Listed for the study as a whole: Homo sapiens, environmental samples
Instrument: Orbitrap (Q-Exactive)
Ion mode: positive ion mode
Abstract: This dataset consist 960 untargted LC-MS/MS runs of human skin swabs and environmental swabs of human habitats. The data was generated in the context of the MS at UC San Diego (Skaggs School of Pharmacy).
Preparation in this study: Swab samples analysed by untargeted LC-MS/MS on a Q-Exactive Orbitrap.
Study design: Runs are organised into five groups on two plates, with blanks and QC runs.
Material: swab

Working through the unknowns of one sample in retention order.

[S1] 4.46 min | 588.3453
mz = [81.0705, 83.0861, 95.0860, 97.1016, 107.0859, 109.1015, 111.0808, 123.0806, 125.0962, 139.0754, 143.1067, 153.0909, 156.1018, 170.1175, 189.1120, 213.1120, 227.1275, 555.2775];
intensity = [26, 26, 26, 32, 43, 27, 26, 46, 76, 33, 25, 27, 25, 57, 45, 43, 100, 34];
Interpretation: Low-mass fragments fit 170.1175 C9H16NO2+, 156.1018 C8H14NO2+, 143.1067 C8H15O2+, 125.0962 C8H13O+, 111.0808 C7H11O+, 109.1015 C8H13+, 107.0859 C8H11+, 97.1016 C7H13+, 95.0860 C7H11+, 83.0861 C6H11+, 81.0705 C6H9+.

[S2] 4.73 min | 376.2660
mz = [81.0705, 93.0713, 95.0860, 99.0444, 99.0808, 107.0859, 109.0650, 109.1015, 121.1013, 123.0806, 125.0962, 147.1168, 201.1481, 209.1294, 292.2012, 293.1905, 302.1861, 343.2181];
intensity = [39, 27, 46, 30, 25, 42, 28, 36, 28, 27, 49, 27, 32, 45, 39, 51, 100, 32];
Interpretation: Low-mass fragments fit 147.1168 C11H15+, 125.0962 C8H13O+, 121.1013 C9H13+, 109.1015 C8H13+, 109.0650 C7H9O+, 107.0859 C8H11+, 99.0808 C6H11O+, 99.0444 C5H7O2+, 95.0860 C7H11+, 81.0705 C6H9+.

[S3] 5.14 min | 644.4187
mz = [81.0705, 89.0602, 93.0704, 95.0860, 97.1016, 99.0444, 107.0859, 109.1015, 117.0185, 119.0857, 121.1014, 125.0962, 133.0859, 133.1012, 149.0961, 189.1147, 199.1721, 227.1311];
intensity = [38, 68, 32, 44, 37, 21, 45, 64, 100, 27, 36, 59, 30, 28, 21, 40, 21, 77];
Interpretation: Low-mass fragments fit 149.0961 C10H13O+, 133.1012 C10H13+, 133.0859 C6H13O3+, 125.0962 C8H13O+, 121.1014 C9H13+, 119.0857 C9H11+, 117.0185 C4H5O4+, 109.1015 C8H13+, 107.0859 C8H11+, 99.0444 C5H7O2+, 97.1016 C7H13+, 95.0860 C7H11+, 93.0704 C7H9+, 89.0602 C4H9O2+, 81.0705 C6H9+. Commonly read as 133.0859 (polyethylene glycol unit), 89.0602 (polyethylene glycol unit), though other structures fit.
